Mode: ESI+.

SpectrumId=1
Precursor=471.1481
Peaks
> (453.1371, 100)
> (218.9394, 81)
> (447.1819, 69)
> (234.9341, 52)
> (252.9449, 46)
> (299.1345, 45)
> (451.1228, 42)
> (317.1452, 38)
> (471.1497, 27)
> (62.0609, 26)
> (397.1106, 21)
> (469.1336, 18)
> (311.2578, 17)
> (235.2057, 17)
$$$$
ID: No confident match or formula. Elutes at 19.3 min.

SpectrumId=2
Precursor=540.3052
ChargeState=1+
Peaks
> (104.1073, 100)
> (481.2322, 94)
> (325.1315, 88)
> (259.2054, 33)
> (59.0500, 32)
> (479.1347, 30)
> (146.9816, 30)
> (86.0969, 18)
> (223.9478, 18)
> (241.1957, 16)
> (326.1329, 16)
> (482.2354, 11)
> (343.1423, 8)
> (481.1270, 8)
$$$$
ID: Precursor loses C3H9N to 481.2322. A weak lead: LPC 18:3, C26H48NO7P, [M+Na]+. Elutes at 19.3 min.

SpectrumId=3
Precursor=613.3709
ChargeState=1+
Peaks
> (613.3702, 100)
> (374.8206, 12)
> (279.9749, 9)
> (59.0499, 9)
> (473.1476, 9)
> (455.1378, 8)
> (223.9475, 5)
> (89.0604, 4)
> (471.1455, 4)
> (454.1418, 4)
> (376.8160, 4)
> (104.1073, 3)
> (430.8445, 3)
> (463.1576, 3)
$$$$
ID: Small ions: 104.1073 C5H14NO+, 89.0604 C4H9O2+, 59.0499 C3H7O+. Often a marker: 104.1073 (choline), 89.0604 (polyethylene glycol unit); isomers are possible. Elutes at 19.3 min.

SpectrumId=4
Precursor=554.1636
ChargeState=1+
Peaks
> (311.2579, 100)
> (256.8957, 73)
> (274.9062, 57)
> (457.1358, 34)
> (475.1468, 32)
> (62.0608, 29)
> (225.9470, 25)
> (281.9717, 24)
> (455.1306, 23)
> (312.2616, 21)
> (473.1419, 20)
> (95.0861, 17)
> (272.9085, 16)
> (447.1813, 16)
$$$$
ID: Small ions: 95.0861 C7H11+. Elutes at 19.3 min.

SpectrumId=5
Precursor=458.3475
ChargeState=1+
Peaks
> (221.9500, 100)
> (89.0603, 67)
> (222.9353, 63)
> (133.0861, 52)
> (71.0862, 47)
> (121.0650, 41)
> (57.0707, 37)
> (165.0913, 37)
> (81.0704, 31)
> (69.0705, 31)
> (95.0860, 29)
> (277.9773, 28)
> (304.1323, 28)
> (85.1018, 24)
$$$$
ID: C25H48NO6+; most likely C25H44O6 as [M+NH4]+. No structure assigned. This scan alone may not settle the call. Elutes at 19.3 min.
Structure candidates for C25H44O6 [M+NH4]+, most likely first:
  CCCCCCCCCc1ccc(OCCOCCOCCOCCOCCO)cc1, p=0.14
  CCCCCCC(C)(C)c1ccc(OCCOCCOCCOCCOCCO)cc1, p=0.11
  other, p=0.75

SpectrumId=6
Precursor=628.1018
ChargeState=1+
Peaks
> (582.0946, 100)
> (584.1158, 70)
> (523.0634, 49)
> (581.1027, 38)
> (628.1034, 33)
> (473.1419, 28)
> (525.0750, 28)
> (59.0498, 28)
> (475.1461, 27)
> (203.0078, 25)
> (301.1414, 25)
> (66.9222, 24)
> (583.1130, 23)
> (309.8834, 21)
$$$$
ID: Small ions: 59.0498 C3H7O+. Elutes at 19.3 min.

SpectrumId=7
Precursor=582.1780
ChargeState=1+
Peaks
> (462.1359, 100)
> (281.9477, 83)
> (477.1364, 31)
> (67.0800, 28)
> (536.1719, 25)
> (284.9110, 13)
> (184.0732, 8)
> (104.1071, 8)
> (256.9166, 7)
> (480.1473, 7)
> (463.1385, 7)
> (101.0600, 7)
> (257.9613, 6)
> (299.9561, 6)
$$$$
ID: Small ions: 104.1071 C5H14NO+, 101.0600 C5H9O2+. Elutes at 19.4 min.

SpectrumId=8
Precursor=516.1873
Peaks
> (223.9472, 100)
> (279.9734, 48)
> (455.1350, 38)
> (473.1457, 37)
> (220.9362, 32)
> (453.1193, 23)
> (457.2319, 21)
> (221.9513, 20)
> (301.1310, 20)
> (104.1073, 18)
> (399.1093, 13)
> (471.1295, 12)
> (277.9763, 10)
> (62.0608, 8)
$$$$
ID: Reads as calcium adduct ion (CaC17H37N4O9Cl+). Elutes at 19.4 min.

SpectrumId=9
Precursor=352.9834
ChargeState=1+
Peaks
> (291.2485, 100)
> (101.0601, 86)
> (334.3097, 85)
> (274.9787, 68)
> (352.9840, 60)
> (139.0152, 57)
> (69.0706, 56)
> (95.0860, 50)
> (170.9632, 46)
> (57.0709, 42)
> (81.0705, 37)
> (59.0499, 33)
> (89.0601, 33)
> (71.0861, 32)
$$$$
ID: Small ions: 101.0601 C5H9O2+, 95.0860 C7H11+, 69.0706 C5H9+. Elutes at 19.4 min.

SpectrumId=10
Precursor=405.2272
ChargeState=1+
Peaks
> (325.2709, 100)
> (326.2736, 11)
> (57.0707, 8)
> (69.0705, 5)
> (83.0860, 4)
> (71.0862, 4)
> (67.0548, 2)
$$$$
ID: Precursor loses SO3 to 325.2709. C18H38NaO6S+; most likely C18H38O6S as [M+Na]+. No structure assigned. Elutes at 19.4 min.

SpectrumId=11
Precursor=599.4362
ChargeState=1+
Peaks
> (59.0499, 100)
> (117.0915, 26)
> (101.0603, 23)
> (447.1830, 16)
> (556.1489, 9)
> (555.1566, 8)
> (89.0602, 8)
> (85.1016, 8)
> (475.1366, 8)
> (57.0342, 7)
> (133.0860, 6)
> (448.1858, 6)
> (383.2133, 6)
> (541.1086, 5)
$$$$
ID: Fragment formulas: 117.0915 C6H13O2+, 59.0499 C3H7O+. Tentatively PPG (10), CC(O)COC(C)COC(C)COC(C)COC(C)COC(C)COC(C)COC(C)COC(C)COC(C)CO (C30H62O11, [M+H]+). Class: Organooxygen compounds. Elutes at 19.4 min.
Structure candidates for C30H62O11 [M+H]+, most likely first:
  PPG (10), CC(O)COC(C)COC(C)COC(C)COC(C)COC(C)COC(C)COC(C)COC(C)COC(C)CO, p=0.53
  CC(O)COC(C)COC(C)COC(C)COC(C)COCC(C)OCC(C)OCC(C)OCC(C)OCC(C)O, p=0.05
  other, p=0.42

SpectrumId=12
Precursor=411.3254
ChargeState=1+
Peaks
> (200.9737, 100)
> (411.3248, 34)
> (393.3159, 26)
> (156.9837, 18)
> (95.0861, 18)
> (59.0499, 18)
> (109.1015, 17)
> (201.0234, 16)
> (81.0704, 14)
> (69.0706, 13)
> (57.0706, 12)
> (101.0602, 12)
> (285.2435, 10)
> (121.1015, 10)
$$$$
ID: Precursor loses H2O to 393.3159. Small ions: 109.1015 C8H13+, 95.0861 C7H11+, 59.0499 C3H7O+. Elutes at 19.5 min.

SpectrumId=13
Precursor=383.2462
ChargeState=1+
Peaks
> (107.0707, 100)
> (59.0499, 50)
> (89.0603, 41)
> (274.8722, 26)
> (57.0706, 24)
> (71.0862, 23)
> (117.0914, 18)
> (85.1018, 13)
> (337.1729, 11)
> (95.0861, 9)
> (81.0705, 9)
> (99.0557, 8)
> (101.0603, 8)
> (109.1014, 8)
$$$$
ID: C18H39O6S+; most likely C18H38O6S as [M+H]+. No structure assigned. Another ion of the same compound would help confirm this. Elutes at 19.5 min.

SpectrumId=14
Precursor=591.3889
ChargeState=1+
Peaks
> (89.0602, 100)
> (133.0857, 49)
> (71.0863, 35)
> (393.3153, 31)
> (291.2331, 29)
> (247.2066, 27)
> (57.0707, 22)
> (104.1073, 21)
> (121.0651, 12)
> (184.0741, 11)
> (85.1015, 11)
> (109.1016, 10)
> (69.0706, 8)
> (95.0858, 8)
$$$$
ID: Tentative composition C34H55O8+. Elutes at 19.5 min.

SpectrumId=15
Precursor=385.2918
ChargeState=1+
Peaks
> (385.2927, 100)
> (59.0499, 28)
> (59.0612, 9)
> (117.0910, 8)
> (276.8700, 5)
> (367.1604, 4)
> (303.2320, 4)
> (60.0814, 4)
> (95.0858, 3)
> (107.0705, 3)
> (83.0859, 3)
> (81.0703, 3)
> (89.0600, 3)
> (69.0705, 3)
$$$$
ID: Small ions: 117.0910 C6H13O2+, 59.0612 C2H7N2+, 59.0499 C3H7O+. Candidate ion formulas, none certain: C18H37N6O3+ (75% of fragment height). Elutes at 19.5 min.

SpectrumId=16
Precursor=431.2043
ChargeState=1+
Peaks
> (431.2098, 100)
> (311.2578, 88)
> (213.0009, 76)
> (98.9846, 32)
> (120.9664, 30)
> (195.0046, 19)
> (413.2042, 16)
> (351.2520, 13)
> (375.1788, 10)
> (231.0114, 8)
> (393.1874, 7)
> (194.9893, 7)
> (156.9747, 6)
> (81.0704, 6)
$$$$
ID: Small ions: 81.0704 C6H9+. Elutes at 19.5 min.

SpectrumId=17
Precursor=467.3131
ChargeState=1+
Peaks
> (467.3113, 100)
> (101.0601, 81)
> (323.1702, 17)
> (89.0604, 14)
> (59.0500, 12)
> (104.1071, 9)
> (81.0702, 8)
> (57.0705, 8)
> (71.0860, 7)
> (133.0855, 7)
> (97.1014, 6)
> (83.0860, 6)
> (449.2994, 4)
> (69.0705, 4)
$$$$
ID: Small ions: 104.1071 C5H14NO+, 101.0601 C5H9O2+, 89.0604 C4H9O2+. Often a marker: 89.0604 (polyethylene glycol unit); isomers are possible. Elutes at 19.5 min.

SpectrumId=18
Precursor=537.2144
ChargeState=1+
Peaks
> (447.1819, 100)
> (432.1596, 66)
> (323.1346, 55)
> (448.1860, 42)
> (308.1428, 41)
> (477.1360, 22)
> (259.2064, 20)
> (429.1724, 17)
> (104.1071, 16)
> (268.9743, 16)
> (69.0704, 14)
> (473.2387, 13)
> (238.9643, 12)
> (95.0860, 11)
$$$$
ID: Small ions: 104.1071 C5H14NO+, 95.0860 C7H11+, 69.0704 C5H9+. Often a marker: 104.1071 (choline); isomers are possible. Elutes at 19.5 min.

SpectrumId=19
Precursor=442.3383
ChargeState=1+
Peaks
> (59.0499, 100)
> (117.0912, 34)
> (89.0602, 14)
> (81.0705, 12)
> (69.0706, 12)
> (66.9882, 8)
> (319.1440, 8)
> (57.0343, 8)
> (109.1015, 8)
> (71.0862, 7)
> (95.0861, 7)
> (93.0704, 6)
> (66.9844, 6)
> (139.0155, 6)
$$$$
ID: Likely PPG (7), CC(O)COC(C)COC(C)COC(C)COC(C)COC(C)COC(C)CO or a close isomer (C21H44O8, [M+NH4]+). Class: Organooxygen compounds. Elutes at 19.5 min.
Structure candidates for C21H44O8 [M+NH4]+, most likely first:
  PPG (7), CC(O)COC(C)COC(C)COC(C)COC(C)COC(C)COC(C)CO, p=0.31
  CC(O)COCC(C)OCC(C)OCC(C)OCC(C)OCC(C)OCC(C)O, p=0.06
  other, p=0.63

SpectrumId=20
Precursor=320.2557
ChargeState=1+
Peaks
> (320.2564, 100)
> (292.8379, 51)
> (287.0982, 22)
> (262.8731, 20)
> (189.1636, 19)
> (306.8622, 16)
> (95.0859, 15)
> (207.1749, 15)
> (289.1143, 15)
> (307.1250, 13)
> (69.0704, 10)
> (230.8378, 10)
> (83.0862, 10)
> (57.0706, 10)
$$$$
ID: Small ions: 95.0859 C7H11+, 83.0862 C6H11+, 69.0704 C5H9+. Elutes at 19.5 min.

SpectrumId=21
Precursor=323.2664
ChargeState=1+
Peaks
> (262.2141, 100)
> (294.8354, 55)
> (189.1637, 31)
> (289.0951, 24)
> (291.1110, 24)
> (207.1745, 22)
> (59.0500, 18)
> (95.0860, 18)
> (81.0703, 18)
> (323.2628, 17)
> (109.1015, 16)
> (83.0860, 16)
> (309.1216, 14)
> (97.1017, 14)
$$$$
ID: Small ions: 109.1015 C8H13+, 95.0860 C7H11+, 81.0703 C6H9+. Elutes at 19.6 min.

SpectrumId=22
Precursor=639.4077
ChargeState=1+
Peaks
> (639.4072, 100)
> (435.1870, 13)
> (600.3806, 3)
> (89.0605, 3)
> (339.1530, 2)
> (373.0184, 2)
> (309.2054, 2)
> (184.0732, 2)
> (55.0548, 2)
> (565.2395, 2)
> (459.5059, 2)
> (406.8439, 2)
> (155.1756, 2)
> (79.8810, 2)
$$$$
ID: Tentative composition C33H60NaO10+. Another ion of the same compound would help confirm this. Elutes at 19.6 min.

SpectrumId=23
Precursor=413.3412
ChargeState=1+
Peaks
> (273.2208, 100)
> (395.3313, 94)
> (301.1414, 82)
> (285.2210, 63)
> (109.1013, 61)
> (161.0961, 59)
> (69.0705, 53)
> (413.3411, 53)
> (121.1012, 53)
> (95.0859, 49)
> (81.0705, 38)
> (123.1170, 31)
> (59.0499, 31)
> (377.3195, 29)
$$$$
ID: Precursor loses H2O to 395.3313. C28H45O2+; most likely C28H44O2 as [M+H]+. No structure assigned. Elutes at 19.6 min.
Structure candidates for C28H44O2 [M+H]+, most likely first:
  1alpha-hydroxyvitamin D2, C=C1C(=CC=C2CCCC3(C)C2CCC3C(C)C=CC(C)C(C)C)CC(O)CC1O, p=0.09
  25-hydroxyvitamin D2, C=C1CCC(O)CC1=CC=C1CCCC2(C)C1CCC2C(C)C=CC(C)C(C)(C)O, p=0.08
  CC1C(O)CCC2(C)C1CCC1(C)C3CCC4(C)CCC(C)(C)CC4C3=CC(=O)C12, p=0.05
  C=C1CC(=C)C(O)CC1=CC=C1CCCC2(C)C1CCC2C(C)CCCC(C)(C)O, p=0.04
  other, p=0.74

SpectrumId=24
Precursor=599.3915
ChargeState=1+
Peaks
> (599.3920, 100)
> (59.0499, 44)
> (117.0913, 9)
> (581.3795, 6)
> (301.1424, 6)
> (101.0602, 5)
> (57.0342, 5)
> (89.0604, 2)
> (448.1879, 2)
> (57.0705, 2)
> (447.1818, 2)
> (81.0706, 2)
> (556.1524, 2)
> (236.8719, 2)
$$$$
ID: Small ions: 117.0913 C6H13O2+, 101.0602 C5H9O2+, 59.0499 C3H7O+. Candidate ion formulas, none certain: C34H56NaO7+ (66% of fragment height); C31H55N2O9+ (66% of fragment height). Top candidate: [M+Na]+ of C34H56O7. Elutes at 19.6 min.

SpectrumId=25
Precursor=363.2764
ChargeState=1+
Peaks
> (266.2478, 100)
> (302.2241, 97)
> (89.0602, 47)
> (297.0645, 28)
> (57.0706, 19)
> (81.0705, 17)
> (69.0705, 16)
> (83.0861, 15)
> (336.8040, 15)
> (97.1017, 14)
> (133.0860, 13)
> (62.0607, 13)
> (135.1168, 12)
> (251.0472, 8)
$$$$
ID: Small ions: 89.0602 C4H9O2+, 81.0705 C6H9+, 57.0706 C4H9+. Often a marker: 89.0602 (polyethylene glycol unit); isomers are possible. Elutes at 19.6 min.

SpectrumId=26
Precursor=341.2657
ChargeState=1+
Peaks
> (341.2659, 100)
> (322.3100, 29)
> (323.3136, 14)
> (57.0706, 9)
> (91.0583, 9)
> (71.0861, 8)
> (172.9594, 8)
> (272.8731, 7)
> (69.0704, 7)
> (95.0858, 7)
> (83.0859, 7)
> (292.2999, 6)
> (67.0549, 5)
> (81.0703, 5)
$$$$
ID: Small ions: 71.0861 C5H11+, 69.0704 C5H9+, 57.0706 C4H9+. Elutes at 19.6 min.

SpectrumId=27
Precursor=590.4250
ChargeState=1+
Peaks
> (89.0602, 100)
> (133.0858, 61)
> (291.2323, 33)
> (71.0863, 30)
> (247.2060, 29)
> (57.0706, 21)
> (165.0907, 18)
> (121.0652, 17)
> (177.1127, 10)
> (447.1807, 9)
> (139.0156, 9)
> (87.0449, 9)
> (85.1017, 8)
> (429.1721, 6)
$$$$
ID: Fragments: 291.2323 C19H31O2+, 247.2060 C17H27O+, 71.0863 C5H11+, 57.0706 C4H9+. [M+NH4]+ of C31H56O9; a weak lead is CCCCCCCCCc1ccc(OCCOCCOCCOCCOCCOCCOCCOCCO)cc1 or something close to it. Elutes at 19.6 min.
Structure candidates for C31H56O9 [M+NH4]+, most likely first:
  CCCCCCCCCc1ccc(OCCOCCOCCOCCOCCOCCOCCOCCO)cc1, p=0.42
  CCCCCCC(C)(C)c1ccc(OCCOCCOCCOCCOCCOCCOCCOCCO)cc1, p=0.07
  CCC(C)CCC(CC)c1ccc(OCCOCCOCCOCCOCCOCCOCCOCCO)cc1, p=0.03
  other, p=0.48

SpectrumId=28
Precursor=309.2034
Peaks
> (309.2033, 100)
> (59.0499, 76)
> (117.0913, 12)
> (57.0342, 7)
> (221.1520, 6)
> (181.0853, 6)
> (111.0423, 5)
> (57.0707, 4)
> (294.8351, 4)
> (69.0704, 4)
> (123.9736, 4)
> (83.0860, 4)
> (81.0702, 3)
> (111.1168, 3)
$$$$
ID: Fragments: 117.0913 C6H13O2+, 59.0499 C3H7O+, 57.0342 C3H5O+. C16H30NaO4+; most likely C16H30O4 as [M+Na]+. No structure assigned. Elutes at 19.6 min.
Structure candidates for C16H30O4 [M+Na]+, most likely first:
  3-butanoyloxydodecanoic acid, CCCCCCCCCC(CC(=O)O)OC(=O)CCC, p=0.15
  CCCCCCCCCCC(OC(=O)CCC)C(=O)O (in silico), p=0.03
  other, p=0.82

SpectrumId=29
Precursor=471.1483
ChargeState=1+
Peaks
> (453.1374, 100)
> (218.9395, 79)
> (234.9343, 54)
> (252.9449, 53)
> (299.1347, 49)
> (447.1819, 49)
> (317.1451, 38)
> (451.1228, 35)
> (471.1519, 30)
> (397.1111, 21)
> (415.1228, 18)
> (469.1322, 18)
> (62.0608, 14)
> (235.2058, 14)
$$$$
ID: Small ions: 62.0608 C2H8NO+. Elutes at 19.7 min.

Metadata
Organism or sample type: Bathymodiolus azoricus
Mass spectrometer: Q Exactive
Preparation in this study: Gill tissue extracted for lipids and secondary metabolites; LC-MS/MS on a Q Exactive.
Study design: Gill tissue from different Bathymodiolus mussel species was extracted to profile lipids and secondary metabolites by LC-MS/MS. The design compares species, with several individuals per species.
Material: gill tissue
Study: Bathymodiolus comp
